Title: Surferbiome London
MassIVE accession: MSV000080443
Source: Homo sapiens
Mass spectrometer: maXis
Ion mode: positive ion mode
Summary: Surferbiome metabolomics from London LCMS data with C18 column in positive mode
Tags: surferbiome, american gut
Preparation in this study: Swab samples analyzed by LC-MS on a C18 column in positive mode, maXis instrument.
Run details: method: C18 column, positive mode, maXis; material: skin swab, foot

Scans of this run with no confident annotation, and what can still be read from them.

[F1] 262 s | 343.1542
98.1002 = 10, 100.0730 = 9, 105.0339 = 33 (C7H5O+), 107.0841 = 15 (C8H11+), 113.0967 = 9, 133.0996 = 16, 149.0598 = 13 (C9H9O2+), 152.8395 = 12, 163.0744 = 100 (C10H11O2+), 163.1051 = 10, 164.0770 = 26, 169.0860 = 10 (C9H13O3+), 227.0657 = 10, 236.0995 = 12, 242.1492 = 10, 263.0758 = 13, 277.1753 = 9, 289.1786 = 13
Tentatively Di(propylene glycol) dibenzoate, CC(COCC(C)OC(=O)c1ccccc1)OC(=O)c1ccccc1 or a related isomer (C20H22O5, [M+H]+).
Candidates for C20H22O5 [M+H]+, with the chance of each: 40% Di(propylene glycol) dibenzoate, CC(COCC(C)OC(=O)c1ccccc1)OC(=O)c1ccccc1; 8% 3-(3-benzoyloxypropoxy)propyl benzoate, O=C(OCCCOCCCOC(=O)c1ccccc1)c1ccccc1; 5% 2-(2-benzoyloxypropoxy)propyl benzoate, CC(COC(=O)c1ccccc1)OCC(C)OC(=O)c1ccccc1; 47% other

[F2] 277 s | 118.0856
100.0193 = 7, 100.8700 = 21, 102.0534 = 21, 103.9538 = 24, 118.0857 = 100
Ion formula probably C5H12NO2+. This scan alone may not settle the call.

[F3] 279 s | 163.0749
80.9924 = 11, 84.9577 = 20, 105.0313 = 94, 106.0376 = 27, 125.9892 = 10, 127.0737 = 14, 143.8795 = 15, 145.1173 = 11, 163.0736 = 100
Ion formula C10H11O2+; adduct and structure open. This scan alone may not settle the call. Much of the strong signal is not assigned to this ion.

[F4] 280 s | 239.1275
83.0809 = 6, 105.0328 = 32 (C7H5O+), 106.0356 = 6, 111.0785 = 6, 117.0889 = 10, 119.0848 = 6 (C9H11+), 133.1111 = 6, 139.1268 = 6, 139.1503 = 7, 163.0749 = 100 (C10H11O2+ loss of C3H8O2), 164.0798 = 16, 181.0971 = 6, 181.1185 = 5, 204.0546 = 7, 217.0443 = 6, 218.0882 = 6, 220.1450 = 6, 221.1518 = 5
C13H19O4+; most likely C13H18O4 as [M+H]+. No structure assigned. Likely class: Benzene and substituted derivatives.
Candidates for C13H18O4 [M+H]+, with the chance of each: 18% 1-(2-hydroxypropoxy)propan-2-yl benzoate, CC(O)COCC(C)OC(=O)c1ccccc1; 8% 1-(1-hydroxypropan-2-yloxy)propan-2-yl benzoate, CC(CO)OCC(C)OC(=O)c1ccccc1; 74% other

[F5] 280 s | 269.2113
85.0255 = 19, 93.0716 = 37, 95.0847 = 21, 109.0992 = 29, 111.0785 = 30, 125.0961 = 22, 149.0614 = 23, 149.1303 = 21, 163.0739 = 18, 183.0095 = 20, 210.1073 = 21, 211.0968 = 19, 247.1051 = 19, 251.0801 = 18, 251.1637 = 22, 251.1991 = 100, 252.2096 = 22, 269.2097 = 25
Ion formula C16H29O3+; adduct and structure open. Much of the strong signal is not assigned to this ion.

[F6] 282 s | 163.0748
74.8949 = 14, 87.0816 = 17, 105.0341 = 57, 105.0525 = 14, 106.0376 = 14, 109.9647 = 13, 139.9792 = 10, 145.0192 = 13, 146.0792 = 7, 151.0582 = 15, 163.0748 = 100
Ion formula C10H11O2+; adduct and structure open. This scan alone may not settle the call.

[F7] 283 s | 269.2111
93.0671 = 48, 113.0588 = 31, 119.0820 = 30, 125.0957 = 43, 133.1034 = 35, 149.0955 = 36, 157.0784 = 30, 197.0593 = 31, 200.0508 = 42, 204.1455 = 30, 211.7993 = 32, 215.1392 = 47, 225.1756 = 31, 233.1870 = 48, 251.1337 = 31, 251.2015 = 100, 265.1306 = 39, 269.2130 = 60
No formula scored well. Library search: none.

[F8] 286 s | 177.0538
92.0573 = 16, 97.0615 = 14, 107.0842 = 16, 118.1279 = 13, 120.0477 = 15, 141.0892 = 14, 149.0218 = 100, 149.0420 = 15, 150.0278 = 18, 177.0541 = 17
Ion formula probably C10H9O3+. This scan alone may not settle the call. Much of the strong signal is not assigned to this ion.

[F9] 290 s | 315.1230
78.0623 = 2, 97.1027 = 2, 99.0774 = 2, 102.0547 = 8, 105.0317 = 13, 121.0978 = 2, 149.0597 = 100 (C9H9O2+), 150.0622 = 10, 157.1215 = 2, 159.0604 = 2, 161.0950 = 2, 181.1210 = 2, 183.1038 = 2, 279.1949 = 3, 295.1827 = 3, 299.1217 = 2, 301.0880 = 2, 306.1449 = 2
Tentatively Diethylene glycol dibenzoate, O=C(OCCOCCOC(=O)c1ccccc1)c1ccccc1 (C18H18O5, [M+H]+). This scan alone may not settle the call.
Candidates for C18H18O5 [M+H]+, with the chance of each: 50% Diethylene glycol dibenzoate, O=C(OCCOCCOC(=O)c1ccccc1)c1ccccc1; 50% other

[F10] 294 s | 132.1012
86.0959 = 52 (C5H12N+ loss of CH2O2), 86.8759 = 10, 87.0994 = 31, 132.1014 = 100 (C6H14NO2+ precursor)
C6H14NO2+; most likely C6H13NO2 as [M+H]+. No structure assigned. This scan alone may not settle the call.
Candidates for C6H13NO2 [M+H]+, with the chance of each: 44% Leucine, CC(C)CC(N)C(=O)O; 5% Isoleucine, CCC(C)C(N)C(=O)O; 51% other

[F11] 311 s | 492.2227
105.0310 = 46, 117.0899 = 62 (C6H13O2+), 125.0605 = 13, 149.0255 = 26, 149.0576 = 100, 163.0753 = 72 (C10H11O2+), 171.1376 = 67 (C10H19O2+), 193.0844 = 42 (C11H13O3+), 194.0875 = 22, 221.1172 = 13 (C13H17O3+), 237.0755 = 22 (C12H13O5+), 239.1264 = 16 (C13H19O4+), 265.1078 = 22 (C17H15NO2+•), 337.1090 = 13, 341.0984 = 30, 369.1374 = 17, 474.2442 = 12, 490.3153 = 13
Ion formula probably C25H34NO9+. This ion alone may not settle the call.

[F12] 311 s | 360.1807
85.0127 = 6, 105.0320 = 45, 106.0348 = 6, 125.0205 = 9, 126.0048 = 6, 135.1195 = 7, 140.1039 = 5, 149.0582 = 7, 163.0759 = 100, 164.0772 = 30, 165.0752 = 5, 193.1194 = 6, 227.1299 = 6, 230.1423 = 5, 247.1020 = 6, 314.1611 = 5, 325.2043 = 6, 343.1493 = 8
Ion formula C20H26NO5+; adduct and structure open.

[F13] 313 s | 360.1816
105.0319 = 39, 107.0883 = 7, 117.0953 = 7, 131.0846 = 8 (C10H11+), 133.0997 = 6 (C10H13+), 137.0996 = 8, 148.1213 = 7, 163.0745 = 100 (C10H11O2+), 164.0798 = 25, 167.1094 = 6, 181.0115 = 7 (C8H5O5+), 186.1558 = 6, 189.1114 = 6 (C9H17O4+), 229.1483 = 14, 253.1759 = 7, 263.1211 = 7, 307.1894 = 6, 344.2206 = 6
Ion formula probably C20H26NO5+.

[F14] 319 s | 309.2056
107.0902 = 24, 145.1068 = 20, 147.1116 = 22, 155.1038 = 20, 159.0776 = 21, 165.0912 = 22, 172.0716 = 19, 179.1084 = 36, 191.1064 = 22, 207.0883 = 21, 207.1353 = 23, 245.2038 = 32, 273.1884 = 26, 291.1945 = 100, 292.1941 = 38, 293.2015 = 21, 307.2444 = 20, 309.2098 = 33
Ion formula probably C18H29O4+. Much of the strong signal is not assigned to this ion.

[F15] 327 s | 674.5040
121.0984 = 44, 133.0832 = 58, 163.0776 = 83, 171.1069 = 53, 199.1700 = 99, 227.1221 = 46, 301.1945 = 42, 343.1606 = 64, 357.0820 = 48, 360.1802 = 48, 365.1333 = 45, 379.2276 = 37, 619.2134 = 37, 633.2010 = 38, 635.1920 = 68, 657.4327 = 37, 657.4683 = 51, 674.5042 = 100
Ion formula probably C33H72NO12+. This spectrum alone may not be enough to confirm it. Much of the strong signal is not assigned to this ion.
